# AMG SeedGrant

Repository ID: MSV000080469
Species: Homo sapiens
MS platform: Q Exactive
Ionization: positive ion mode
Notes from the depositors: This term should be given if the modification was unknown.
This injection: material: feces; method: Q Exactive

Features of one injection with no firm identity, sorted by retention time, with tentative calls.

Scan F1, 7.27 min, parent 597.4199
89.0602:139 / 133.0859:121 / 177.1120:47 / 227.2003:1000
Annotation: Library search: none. No formula scored well. Low-mass fragments fit 89.0602 C4H9O2+.

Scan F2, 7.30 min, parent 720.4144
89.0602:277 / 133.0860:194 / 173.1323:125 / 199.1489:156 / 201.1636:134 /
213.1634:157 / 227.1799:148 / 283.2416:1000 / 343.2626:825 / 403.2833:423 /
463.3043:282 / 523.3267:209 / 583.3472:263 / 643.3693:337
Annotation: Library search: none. No formula scored well. Low-mass fragments fit 173.1323 C13H17+, 89.0602 C4H9O2+. Often a marker: 89.0602 (polyethylene glycol unit); isomers are possible.

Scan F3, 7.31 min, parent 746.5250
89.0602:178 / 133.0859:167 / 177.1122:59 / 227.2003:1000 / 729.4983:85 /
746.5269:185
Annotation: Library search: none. No formula scored well. Low-mass fragments fit 89.0602 C4H9O2+. Often a marker: 89.0602 (polyethylene glycol unit); isomers are possible.

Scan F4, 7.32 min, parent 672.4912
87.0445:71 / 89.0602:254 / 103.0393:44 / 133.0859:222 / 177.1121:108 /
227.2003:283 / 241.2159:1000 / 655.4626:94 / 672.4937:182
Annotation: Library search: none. No formula scored well. Low-mass fragments fit 89.0602 C4H9O2+, 87.0445 C4H7O2+. Often a marker: 89.0602 (polyethylene glycol unit); isomers are possible.

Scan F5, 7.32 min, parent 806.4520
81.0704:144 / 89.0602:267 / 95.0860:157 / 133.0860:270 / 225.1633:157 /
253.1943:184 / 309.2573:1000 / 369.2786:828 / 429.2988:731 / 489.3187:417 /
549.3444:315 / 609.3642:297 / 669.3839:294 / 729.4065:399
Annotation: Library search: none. No formula scored well. Low-mass fragments fit 95.0860 C7H11+, 89.0602 C4H9O2+, 81.0704 C6H9+. Often a marker: 89.0602 (polyethylene glycol unit); isomers are possible.

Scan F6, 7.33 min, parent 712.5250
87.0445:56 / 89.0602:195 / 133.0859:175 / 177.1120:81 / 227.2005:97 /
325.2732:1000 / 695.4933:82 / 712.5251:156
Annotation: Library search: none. No formula scored well. Low-mass fragments fit 89.0602 C4H9O2+, 87.0445 C4H7O2+. Often a marker: 89.0602 (polyethylene glycol unit); isomers are possible.

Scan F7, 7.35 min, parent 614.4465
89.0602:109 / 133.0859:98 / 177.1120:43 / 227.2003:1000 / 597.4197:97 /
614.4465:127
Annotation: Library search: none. No formula scored well. Low-mass fragments fit 89.0602 C4H9O2+.

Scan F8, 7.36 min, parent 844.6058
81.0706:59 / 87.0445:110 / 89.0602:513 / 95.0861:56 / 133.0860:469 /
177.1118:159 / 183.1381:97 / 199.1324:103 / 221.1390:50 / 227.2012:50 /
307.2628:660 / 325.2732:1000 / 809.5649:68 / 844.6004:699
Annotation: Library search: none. No formula scored well. Low-mass fragments fit 95.0861 C7H11+, 89.0602 C4H9O2+, 87.0445 C4H7O2+, 81.0706 C6H9+. Often a marker: 89.0602 (polyethylene glycol unit); isomers are possible.

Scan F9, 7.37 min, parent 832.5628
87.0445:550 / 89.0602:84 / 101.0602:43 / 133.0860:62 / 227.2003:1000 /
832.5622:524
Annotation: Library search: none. No formula scored well. Low-mass fragments fit 89.0602 C4H9O2+, 87.0445 C4H7O2+.

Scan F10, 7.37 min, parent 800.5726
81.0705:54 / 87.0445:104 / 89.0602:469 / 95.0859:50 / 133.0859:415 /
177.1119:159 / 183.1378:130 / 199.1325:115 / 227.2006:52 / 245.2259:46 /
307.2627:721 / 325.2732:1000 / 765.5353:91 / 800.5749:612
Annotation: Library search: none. No formula scored well. Low-mass fragments fit 89.0602 C4H9O2+, 87.0445 C4H7O2+, 81.0705 C6H9+. Often a marker: 89.0602 (polyethylene glycol unit); isomers are possible.

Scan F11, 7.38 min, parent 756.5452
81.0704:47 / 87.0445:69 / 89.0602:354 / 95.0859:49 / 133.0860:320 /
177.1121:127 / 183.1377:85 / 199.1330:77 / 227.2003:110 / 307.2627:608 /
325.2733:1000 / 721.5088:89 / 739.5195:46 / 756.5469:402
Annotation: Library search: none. No formula scored well. Low-mass fragments fit 89.0602 C4H9O2+, 87.0445 C4H7O2+. Often a marker: 89.0602 (polyethylene glycol unit); isomers are possible.

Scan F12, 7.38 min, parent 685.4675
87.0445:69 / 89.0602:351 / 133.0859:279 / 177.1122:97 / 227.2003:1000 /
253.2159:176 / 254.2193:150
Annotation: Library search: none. No formula scored well. Low-mass fragments fit 89.0602 C4H9O2+, 87.0445 C4H7O2+. Often a marker: 89.0602 (polyethylene glycol unit); isomers are possible.

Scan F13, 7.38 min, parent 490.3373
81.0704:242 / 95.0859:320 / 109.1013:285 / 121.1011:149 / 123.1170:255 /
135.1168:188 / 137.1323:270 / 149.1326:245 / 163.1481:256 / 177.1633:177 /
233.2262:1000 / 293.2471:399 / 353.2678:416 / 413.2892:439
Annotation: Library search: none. No formula scored well. Low-mass fragments fit 163.1481 C12H19+, 149.1326 C11H17+, 137.1323 C10H17+, 135.1168 C10H15+, 123.1170 C9H15+, 121.1011 C9H13+, 109.1013 C8H13+, 95.0859 C7H11+, 81.0704 C6H9+.

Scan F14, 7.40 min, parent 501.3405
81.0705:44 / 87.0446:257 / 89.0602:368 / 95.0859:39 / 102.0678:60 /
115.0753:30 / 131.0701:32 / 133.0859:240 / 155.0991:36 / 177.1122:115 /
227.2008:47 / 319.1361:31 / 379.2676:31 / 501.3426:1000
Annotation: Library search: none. No formula scored well. Low-mass fragments fit 95.0859 C7H11+, 89.0602 C4H9O2+, 87.0446 C4H7O2+, 81.0705 C6H9+. Often a marker: 89.0602 (polyethylene glycol unit); isomers are possible.

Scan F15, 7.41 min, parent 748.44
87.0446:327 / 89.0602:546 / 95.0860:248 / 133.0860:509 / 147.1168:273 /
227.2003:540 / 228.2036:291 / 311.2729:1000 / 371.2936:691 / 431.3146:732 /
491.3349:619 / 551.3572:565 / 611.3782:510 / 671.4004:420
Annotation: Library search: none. No formula scored well. Low-mass fragments fit 147.1168 C11H15+, 95.0860 C7H11+, 89.0602 C4H9O2+, 87.0446 C4H7O2+. Often a marker: 89.0602 (polyethylene glycol unit); isomers are possible.
